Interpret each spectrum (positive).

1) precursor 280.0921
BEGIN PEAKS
82.947 , 27
86.096 , 107 <C5H12N+>
96.924 , 50
98.918 , 24
104.107 , 401 <C5H14NO+ choline>
112.895 , 34
146.982 , 25
150.077 , 76
152.055 , 39
166.084 , 181
167.089 , 41
221.018 , 999 <C5H11NaO6P+>
222.023 , 41
280.090 , 98 <C8H20NNaO6P+ precursor>
END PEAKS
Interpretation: Likely Glycero-3-phosphocholine, C[N+](C)(C)CCOP(=O)([O-])OCC(O)CO (C8H20NO6P, [M+Na]+). (p = 0.84). Eluted at 0.2 min.
Candidates for C8H20NO6P [M+Na]+, with the chance of each: Glycero-3-phosphocholine, C[N+](C)(C)CCOP(=O)([O-])OCC(O)CO: 84% | beta-glycerylphosphocholine, C[N+](C)(C)CCOP(=O)([O-])OC(CO)CO: 7% | something else: 9%

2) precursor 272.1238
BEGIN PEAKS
84.046 , 46
84.081 , 66 <C5H10N+>
98.975 , 59
109.038 , 55
109.102 , 43 <C8H13+>
111.012 , 171
115.051 , 61 <C4H7N2O2+>
124.051 , 50 <C5H6N3O+>
127.049 , 141
129.023 , 149
137.035 , 132 <C6H5N2O2+>
147.031 , 88
152.045 , 73 <C6H6N3O2+>
152.081 , 314 <C7H10N3O+>
155.002 , 281
170.058 , 235 <C8H10O4+•>
170.091 , 71
173.012 , 286
180.044 , 58
183.076 , 140 <C8H11N2O3+>
191.023 , 66
198.051 , 999 <C7H8N3O4+>
198.089 , 292
226.082 , 355 <C9H12N3O4+>
226.121 , 43
227.086 , 55
END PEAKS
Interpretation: Best ion formula, uncertain: C11H18N3O5+. (p = 0.66). Eluted at 0.5 min.

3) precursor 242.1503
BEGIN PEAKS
69.044 , 39
83.086 , 78 <C6H11+>
87.055 , 289 <C3H7N2O+>
100.112 , 999 <C6H14N+>
101.117 , 46
111.079 , 26
115.050 , 172 <C4H7N2O2+>
125.109 , 69
126.065 , 36
128.108 , 114 <C7H14NO+>
138.053 , 26
140.123 , 28
166.136 , 28
194.128 , 93 <C10H16N3O+>
196.145 , 200 <C10H18N3O+>
214.152 , 31
240.133 , 76
242.151 , 648 <C11H20N3O3+ precursor>
END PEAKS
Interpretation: C11H20N3O3+; most likely C11H19N3O3 as [M+H]+. No structure assigned. (p = 0.73). Eluted at 3.3 min.

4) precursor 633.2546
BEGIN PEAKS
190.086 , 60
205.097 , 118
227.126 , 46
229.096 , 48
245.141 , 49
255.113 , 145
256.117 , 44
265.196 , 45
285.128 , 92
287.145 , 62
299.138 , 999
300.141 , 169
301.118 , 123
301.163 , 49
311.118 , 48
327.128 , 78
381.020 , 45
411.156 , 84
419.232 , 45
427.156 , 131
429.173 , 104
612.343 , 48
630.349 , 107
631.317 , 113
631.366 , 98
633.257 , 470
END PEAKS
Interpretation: Best ion formula, uncertain: C33H37N4O9+. Eluted at 5.8 min.

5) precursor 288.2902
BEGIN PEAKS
71.084 , 31
102.093 , 188 <C5H12NO+>
120.103 , 234 <C5H14NO2+>
184.084 , 31
242.247 , 98
244.265 , 132
245.268 , 38
288.290 , 999 <C17H38NO2+ precursor>
END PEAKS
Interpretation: Tentatively dodecyl-bis(2-hydroxyethyl)-methylazanium, CCCCCCCCCCCC[N+](C)(CCO)CCO or a related isomer (C17H38NO2, [M]+). (p = 0.53). Eluted at 5.9 min.
Candidates for C17H38NO2 [M]+, with the chance of each: dodecyl-bis(2-hydroxyethyl)-methylazanium, CCCCCCCCCCCC[N+](C)(CCO)CCO: 53% | something else: 47%

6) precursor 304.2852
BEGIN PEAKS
88.076 , 200 <C4H10NO+>
118.087 , 83 <C5H12NO2+>
122.082 , 35
197.082 , 21
251.113 , 22
256.264 , 999 <C16H34NO+>
257.268 , 130
286.276 , 37
304.286 , 447 <C17H38NO3+ precursor>
END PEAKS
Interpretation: Tentatively N,N-bis(2-hydroxyethyl)tridecan-1-amine oxide, CCCCCCCCCCCCC[N+]([O-])(CCO)CCO or a related isomer (C17H37NO3, [M+H]+). (p = 0.67). Eluted at 6.2 min.
Candidates for C17H37NO3 [M+H]+, with the chance of each: N,N-bis(2-hydroxyethyl)tridecan-1-amine oxide, CCCCCCCCCCCCC[N+]([O-])(CCO)CCO: 67% | something else: 33%

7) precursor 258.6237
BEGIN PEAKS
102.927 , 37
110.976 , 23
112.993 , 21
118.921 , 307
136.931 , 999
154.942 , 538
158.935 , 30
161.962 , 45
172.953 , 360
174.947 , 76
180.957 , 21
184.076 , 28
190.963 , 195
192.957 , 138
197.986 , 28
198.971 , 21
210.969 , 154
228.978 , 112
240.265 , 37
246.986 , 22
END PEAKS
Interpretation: Likely inorganic or metal-containing ion. (p = 0.80). Eluted at 6.7 min.

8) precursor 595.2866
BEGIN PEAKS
104.107 , 98
176.993 , 82 <C3H7NaO5P+>
195.008 , 43
203.053 , 103 <C6H12NaO6+>
204.056 , 25
265.009 , 288 <C6H11NaO8P+>
283.019 , 559 <C6H13NaO9P+>
284.023 , 41
313.274 , 562 <C19H37O3+>
314.276 , 152
337.205 , 30
337.267 , 33
353.269 , 52 <C21H37O4+>
357.054 , 71
367.193 , 21
415.222 , 508 <C19H37NaO6P+>
416.224 , 116
433.231 , 171
434.229 , 88
483.248 , 23
503.193 , 24
520.336 , 25
542.325 , 24
577.273 , 67
578.276 , 25
592.357 , 44
593.343 , 85
595.286 , 999 <C25H49NaO12P+ precursor>
END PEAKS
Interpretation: Likely the lipid LPI 16:0 (C25H49O12P, [M+Na]+). (p = 0.81). Eluted at 6.8 min.

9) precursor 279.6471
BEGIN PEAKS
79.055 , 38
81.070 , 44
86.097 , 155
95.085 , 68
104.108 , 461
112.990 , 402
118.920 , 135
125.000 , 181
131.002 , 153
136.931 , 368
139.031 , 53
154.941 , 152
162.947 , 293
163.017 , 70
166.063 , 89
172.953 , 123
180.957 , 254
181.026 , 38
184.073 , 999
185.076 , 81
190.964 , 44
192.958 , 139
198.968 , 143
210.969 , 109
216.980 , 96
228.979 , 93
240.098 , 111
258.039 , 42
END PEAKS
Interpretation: No formula scored well. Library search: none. Eluted at 6.8 min.

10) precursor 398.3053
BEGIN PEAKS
72.082 , 60 <C4H10N+>
91.055 , 392 <C7H7+>
208.140 , 21
219.175 , 21
300.194 , 68
301.200 , 15
306.243 , 724 <C19H32NO2+>
307.246 , 118
398.304 , 999 <C26H40NO2+ precursor>
END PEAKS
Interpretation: C26H40NO2+; most likely C26H40NO2 as [M]+. No structure assigned. (p = 0.74). Eluted at 6.8 min.
Candidates for C26H40NO2 [M]+, with the chance of each: CC(C)CC(C)(C)c1ccc(OCCOCC[N+](C)(C)Cc2ccccc2)cc1: 24% | something else: 76%

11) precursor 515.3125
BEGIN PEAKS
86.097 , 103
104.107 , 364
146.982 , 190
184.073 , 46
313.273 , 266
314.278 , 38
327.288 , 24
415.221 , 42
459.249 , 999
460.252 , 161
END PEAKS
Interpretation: By mass alone: 104.107 C5H14NO+, 86.097 C5H12N+. Often a marker: 104.107 (choline); isomers are possible. Tentative formulas, best first: C29H43N2O6+ 0.20. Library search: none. Eluted at 7.1 min.

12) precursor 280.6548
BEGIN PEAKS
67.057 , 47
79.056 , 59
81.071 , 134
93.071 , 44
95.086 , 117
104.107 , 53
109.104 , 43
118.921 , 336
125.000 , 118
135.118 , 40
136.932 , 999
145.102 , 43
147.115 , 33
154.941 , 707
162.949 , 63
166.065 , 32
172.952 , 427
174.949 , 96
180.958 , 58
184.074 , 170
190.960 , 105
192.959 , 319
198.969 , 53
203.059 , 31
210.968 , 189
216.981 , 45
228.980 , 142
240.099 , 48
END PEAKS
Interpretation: Likely inorganic or metal-containing ion. (p = 0.80). Eluted at 7.1 min.

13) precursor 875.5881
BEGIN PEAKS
155.011 , 32
266.285 , 246 <C18H36N+>
267.288 , 47
284.295 , 167 <C18H38NO+>
285.298 , 31
364.261 , 42 <C18H39NO4P+>
395.255 , 23
420.287 , 155 <C21H43NO5P+>
421.290 , 43
438.298 , 999 <C21H45NO6P+>
439.302 , 257
440.308 , 58
END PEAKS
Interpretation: Best ion formula, uncertain: C42H89N2O12P2+. (p = 0.58). Eluted at 7.2 min.

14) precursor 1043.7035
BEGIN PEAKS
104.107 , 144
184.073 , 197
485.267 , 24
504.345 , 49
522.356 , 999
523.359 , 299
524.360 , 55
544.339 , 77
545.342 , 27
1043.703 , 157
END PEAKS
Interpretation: Ion formula C52H105N2O14P2+; adduct and structure open. Some main peaks are unassigned, so the spectrum may be mixed. Eluted at 7.2 min.

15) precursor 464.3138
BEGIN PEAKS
98.984 , 63 <H4O4P+>
109.101 , 35
142.025 , 31
155.011 , 89 <C3H8O5P+>
173.020 , 36
292.300 , 999 <C20H38N+>
293.303 , 270
296.293 , 122
310.311 , 320 <C20H40NO+>
311.313 , 67
327.289 , 574 <C20H39O3+>
328.294 , 61
385.291 , 49
390.279 , 90 <C20H41NO4P+>
391.279 , 20
446.304 , 68 <C23H45NO5P+>
447.308 , 34
464.314 , 87 <C23H47NO6P+ precursor>
END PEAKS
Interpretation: Tentatively the lipid LPE O-18:2 (C23H46NO6P, [M+H]+). (p = 0.55). Eluted at 7.3 min.

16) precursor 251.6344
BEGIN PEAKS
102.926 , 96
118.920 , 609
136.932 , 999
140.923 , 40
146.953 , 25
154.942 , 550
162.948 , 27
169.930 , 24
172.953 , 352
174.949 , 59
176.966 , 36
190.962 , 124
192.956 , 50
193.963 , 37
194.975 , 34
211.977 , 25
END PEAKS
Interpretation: Likely inorganic or metal-containing ion. (p = 0.80). Eluted at 7.3 min.

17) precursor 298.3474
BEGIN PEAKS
81.071 , 12
97.103 , 11
107.085 , 14
109.065 , 9
121.100 , 11
156.174 , 17
158.191 , 144 <C10H24N+>
159.191 , 9
184.208 , 21
186.222 , 167 <C12H28N+>
187.225 , 18
282.319 , 30
298.347 , 999 <C20H44N+ precursor>
END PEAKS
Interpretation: Best ion formula, uncertain: C20H44N+. The call may need more than this one scan. (p = 0.55). Eluted at 7.4 min.

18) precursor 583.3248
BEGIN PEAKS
71.086 , 50 <C5H11+>
81.035 , 33
98.985 , 188 <H4O4P+>
104.107 , 38
109.028 , 29
109.102 , 49 <C8H13+>
123.115 , 38
131.084 , 35
140.067 , 35
151.110 , 30
155.011 , 999 <C3H8O5P+>
156.015 , 37
267.273 , 33
268.268 , 42
317.063 , 65 <C9H18O10P+>
341.305 , 613 <C21H41O3+>
342.308 , 130
369.221 , 32
421.210 , 30
422.282 , 36
429.322 , 57 <C24H45O6+>
558.015 , 91
580.332 , 32
580.673 , 100
581.004 , 73
581.265 , 30
581.355 , 226
581.670 , 47
END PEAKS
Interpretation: Tentatively the lipid LPI 18:0 (C27H53O12P, [M+H-H2O]+). This ion alone may not settle the call. (p = 0.57). Eluted at 7.5 min.

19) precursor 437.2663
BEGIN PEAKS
97.101 , 68 <C7H13+>
98.983 , 203 <H4O4P+>
122.984 , 166 <C2H4O4P+>
123.042 , 64
133.067 , 48
137.000 , 78 <C3H6O4P+>
140.071 , 51
140.995 , 999 <C2H6O5P+>
141.999 , 75
155.009 , 104
197.022 , 799 <C5H10O6P+>
198.026 , 81
266.285 , 227
435.270 , 111
END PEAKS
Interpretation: Best ion formula, uncertain: C21H42O7P+. (p = 0.76). Eluted at 7.5 min.

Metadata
Source: Homo sapiens
Instrument: maXis
Preparation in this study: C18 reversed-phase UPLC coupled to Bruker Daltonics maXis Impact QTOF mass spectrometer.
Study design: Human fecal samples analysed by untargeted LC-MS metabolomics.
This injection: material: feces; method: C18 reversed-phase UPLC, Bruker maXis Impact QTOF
Dataset: ONR - Human- QTOF
